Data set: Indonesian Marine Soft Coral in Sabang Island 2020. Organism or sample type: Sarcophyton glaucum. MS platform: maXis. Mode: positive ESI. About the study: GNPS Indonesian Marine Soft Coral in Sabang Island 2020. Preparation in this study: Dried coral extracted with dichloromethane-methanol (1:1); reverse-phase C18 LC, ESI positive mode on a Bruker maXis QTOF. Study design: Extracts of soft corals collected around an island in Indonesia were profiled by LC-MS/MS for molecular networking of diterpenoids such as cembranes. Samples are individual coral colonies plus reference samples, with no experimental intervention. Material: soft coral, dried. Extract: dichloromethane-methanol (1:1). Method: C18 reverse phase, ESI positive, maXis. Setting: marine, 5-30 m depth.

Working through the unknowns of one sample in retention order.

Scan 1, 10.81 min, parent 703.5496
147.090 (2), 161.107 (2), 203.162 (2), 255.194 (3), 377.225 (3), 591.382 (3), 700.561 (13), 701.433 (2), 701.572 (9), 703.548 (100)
No annotation.

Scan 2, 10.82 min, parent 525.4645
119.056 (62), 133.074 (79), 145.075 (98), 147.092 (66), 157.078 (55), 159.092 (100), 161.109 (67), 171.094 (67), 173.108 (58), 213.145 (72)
Unassigned.

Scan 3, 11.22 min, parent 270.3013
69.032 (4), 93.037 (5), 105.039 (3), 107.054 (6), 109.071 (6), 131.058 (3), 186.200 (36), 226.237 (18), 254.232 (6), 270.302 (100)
No confident match or formula.
